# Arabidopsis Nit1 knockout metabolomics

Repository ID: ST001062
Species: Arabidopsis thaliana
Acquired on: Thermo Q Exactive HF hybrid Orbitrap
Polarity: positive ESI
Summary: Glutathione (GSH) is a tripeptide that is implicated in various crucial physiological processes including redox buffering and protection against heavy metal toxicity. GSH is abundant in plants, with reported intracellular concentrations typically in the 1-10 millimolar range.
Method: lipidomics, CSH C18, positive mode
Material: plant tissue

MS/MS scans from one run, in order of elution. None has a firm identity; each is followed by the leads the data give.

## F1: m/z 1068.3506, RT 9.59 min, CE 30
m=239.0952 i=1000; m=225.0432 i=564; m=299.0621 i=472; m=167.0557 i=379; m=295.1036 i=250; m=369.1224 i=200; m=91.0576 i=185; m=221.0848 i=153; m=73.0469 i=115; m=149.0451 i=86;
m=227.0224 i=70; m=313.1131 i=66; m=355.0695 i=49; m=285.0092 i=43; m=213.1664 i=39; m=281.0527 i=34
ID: Reads as siloxane background ion.

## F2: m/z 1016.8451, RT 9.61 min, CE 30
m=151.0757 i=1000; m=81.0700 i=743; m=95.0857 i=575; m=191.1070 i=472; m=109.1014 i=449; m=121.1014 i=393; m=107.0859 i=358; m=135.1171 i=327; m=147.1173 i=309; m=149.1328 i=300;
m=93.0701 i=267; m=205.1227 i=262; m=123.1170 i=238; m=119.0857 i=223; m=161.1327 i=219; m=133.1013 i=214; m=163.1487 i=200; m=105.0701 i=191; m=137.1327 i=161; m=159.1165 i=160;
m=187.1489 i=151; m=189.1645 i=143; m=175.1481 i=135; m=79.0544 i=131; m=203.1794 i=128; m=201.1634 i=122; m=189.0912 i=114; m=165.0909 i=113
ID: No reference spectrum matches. No formula scored well. Fragments with one fitting formula: 163.1487 C12H19+, 161.1327 C12H17+, 159.1165 C12H15+, 151.0757 C9H11O2+, 149.1328 C11H17+, 147.1173 C11H15+, 137.1327 C10H17+, 135.1171 C10H15+, 133.1013 C10H13+, 123.1170 C9H15+, 121.1014 C9H13+, 119.0857 C9H11+, 109.1014 C8H13+, 107.0859 C8H11+, 105.0701 C8H9+, 95.0857 C7H11+, 93.0701 C7H9+, 81.0700 C6H9+, 79.0544 C6H7+.

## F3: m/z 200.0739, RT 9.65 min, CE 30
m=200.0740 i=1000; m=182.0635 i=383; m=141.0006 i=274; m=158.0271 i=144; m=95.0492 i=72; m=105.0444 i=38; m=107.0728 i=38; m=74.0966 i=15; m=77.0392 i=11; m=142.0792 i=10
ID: Tentative composition C9H14NO2S+.
Peak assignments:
m/z 95.0492 C6H7O+
m/z 141.0006 C6H5O2S+ (C3H9N lost)
m/z 158.0271 C6H8NO2S+ (C3H6 lost)
m/z 182.0635 C9H12NOS+ (H2O lost)
m/z 200.0740 C9H14NO2S+ (precursor)

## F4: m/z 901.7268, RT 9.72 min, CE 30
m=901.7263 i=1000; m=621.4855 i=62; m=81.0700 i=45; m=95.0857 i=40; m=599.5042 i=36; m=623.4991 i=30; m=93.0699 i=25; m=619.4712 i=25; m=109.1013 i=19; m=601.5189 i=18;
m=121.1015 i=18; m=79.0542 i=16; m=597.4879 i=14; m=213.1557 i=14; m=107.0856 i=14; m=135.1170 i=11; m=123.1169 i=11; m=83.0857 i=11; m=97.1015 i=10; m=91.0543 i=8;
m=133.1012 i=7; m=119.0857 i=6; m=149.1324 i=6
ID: Tentative composition C57H98NaO6+.
Peak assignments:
m/z 79.0542 C6H7+
m/z 81.0700 C6H9+
m/z 83.0857 C6H11+
m/z 91.0543 C7H7+
m/z 93.0699 C7H9+
m/z 95.0857 C7H11+
m/z 97.1015 C7H13+
m/z 107.0856 C8H11+
m/z 109.1013 C8H13+
m/z 119.0857 C9H11+
m/z 121.1015 C9H13+
m/z 123.1169 C9H15+
m/z 133.1012 C10H13+
m/z 135.1170 C10H15+
m/z 149.1324 C11H17+
m/z 599.5042 C39H67O4+
m/z 621.4855 C39H66NaO4+
m/z 901.7263 C57H98NaO6+ (precursor)

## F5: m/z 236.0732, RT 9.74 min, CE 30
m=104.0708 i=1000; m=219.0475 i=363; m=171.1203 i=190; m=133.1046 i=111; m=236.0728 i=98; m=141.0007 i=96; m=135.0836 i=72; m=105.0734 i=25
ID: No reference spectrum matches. No formula scored well. Losses from the precursor: NH3 to 219.0475. Fragments with one fitting formula: 104.0708 C4H10NO2+.

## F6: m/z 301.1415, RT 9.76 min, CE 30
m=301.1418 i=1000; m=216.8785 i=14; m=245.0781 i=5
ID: Tentative composition C16H22NaO4+.

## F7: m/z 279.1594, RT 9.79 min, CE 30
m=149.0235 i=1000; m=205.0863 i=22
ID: [M+H]+ of C16H22O4; a weak lead is Dibutyl phthalate, CCCCOC(=O)c1ccccc1C(=O)OCCCC or something close to it. Class: Benzene and substituted derivatives.
Peak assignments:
m/z 149.0235 C8H5O3+
Candidates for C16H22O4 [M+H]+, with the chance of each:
Dibutyl phthalate, CCCCOC(=O)c1ccccc1C(=O)OCCCC, p=48%
Diisobutyl phthalate, CC(C)COC(=O)c1ccccc1C(=O)OCC(C)C, p=7%
Octyl hydrogen phthalate, CCCCCCCCOC(=O)c1ccccc1C(=O)O, p=5%
other, p=40%

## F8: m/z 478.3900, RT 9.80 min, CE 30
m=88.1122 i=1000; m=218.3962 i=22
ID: Ion formula C29H52NO4+; adduct and structure open.
Peak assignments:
m/z 88.1122 C5H14N+

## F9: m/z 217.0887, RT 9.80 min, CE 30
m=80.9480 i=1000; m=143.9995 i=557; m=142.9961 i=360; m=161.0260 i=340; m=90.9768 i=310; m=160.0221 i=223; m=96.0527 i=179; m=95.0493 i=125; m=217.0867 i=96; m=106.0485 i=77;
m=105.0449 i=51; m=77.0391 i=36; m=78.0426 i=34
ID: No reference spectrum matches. No formula scored well. Losses from the precursor: C4H8 to 161.0260. Fragments with one fitting formula: 95.0493 C6H7O+.

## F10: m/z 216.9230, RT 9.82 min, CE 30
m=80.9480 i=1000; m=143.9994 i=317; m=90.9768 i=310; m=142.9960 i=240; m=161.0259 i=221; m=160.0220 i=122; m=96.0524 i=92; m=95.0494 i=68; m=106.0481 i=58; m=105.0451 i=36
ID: Likely salt cluster ion: C2O2ClF3Na3+.

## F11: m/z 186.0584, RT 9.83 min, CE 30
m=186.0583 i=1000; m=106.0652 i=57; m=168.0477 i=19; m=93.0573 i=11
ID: Tentative composition C8H12NO2S+. This spectrum alone may not be enough to confirm it.
Peak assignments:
m/z 93.0573 C6H7N+•
m/z 106.0652 C7H8N+ (CH4O2S lost)
m/z 168.0477 C8H10NOS+ (H2O lost)
m/z 186.0583 C8H12NO2S+ (precursor)

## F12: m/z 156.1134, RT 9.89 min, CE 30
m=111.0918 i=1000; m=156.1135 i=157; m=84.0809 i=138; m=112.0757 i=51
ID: Ion C7H14N3O+, likely [M+H]+ of C7H13N3O; structure open. Class: Carboxylic acids and derivatives.
Peak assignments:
m/z 84.0809 C5H10N+ (C2H4N2O lost)
m/z 111.0918 C6H11N2+ (CH3NO lost)
m/z 112.0757 C6H10NO+ (CH4N2 lost)
m/z 156.1135 C7H14N3O+ (precursor)

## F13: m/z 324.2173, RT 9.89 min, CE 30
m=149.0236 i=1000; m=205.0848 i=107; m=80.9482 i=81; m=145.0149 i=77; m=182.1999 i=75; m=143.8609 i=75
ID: Ion C18H30NO4+, likely [M+NH4]+ of C18H26O4; structure open. Class: Benzene and substituted derivatives.
Peak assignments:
m/z 149.0236 C8H5O3+
Candidates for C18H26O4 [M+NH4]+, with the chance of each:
1-O-butyl 2-O-hexyl benzene-1,2-dicarboxylate, CCCCCCOC(=O)c1ccccc1C(=O)OCCCC, p=12%
other, p=88%

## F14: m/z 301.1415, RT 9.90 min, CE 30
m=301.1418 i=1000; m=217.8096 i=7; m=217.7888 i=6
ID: Ion formula C16H22NaO4+; adduct and structure open. Another ion of the same compound would help confirm this.

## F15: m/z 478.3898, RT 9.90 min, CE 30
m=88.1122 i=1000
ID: Ion formula C29H52NO4+; adduct and structure open. Class: Steroids and steroid derivatives.
Peak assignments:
m/z 88.1122 C5H14N+

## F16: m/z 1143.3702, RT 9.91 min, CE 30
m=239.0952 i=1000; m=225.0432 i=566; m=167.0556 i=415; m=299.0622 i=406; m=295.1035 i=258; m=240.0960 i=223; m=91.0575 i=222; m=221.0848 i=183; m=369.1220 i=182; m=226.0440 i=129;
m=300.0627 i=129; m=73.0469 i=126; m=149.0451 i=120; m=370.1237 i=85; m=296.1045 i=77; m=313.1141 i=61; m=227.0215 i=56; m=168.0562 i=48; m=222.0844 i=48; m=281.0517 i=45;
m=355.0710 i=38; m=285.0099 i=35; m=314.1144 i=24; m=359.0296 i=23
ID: Reads as siloxane background ion.

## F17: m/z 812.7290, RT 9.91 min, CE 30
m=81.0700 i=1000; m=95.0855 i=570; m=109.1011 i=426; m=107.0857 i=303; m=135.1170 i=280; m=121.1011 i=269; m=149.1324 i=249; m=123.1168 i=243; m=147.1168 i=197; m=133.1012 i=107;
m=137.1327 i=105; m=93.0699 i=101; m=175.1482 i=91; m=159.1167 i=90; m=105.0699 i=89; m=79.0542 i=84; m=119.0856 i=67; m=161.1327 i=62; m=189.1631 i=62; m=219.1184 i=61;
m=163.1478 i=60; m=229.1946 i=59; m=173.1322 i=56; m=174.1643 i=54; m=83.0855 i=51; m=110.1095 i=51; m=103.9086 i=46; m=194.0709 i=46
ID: Tentative composition C56H94NO2+.
Peak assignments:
m/z 79.0542 C6H7+
m/z 81.0700 C6H9+
m/z 83.0855 C6H11+
m/z 93.0699 C7H9+
m/z 95.0855 C7H11+
m/z 105.0699 C8H9+
m/z 107.0857 C8H11+
m/z 109.1011 C8H13+
m/z 119.0856 C9H11+
m/z 121.1011 C9H13+
m/z 123.1168 C9H15+
m/z 133.1012 C10H13+
m/z 135.1170 C10H15+
m/z 137.1327 C10H17+
m/z 147.1168 C11H15+
m/z 149.1324 C11H17+
m/z 159.1167 C12H15+
m/z 161.1327 C12H17+
m/z 163.1478 C12H19+
m/z 173.1322 C13H17+
m/z 175.1482 C13H19+
m/z 189.1631 C14H21+
m/z 229.1946 C17H25+

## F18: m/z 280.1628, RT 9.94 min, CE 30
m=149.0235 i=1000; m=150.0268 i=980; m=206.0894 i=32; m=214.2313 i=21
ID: [M+H]+ of C16H22O4; a weak lead is Dibutyl phthalate, CCCCOC(=O)c1ccccc1C(=O)OCCCC or something close to it. Class: Benzene and substituted derivatives. What was isolated is the M+1 isotope of that ion.

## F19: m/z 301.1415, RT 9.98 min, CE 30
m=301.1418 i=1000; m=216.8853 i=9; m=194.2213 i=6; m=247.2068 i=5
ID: Tentative composition C16H22NaO4+.
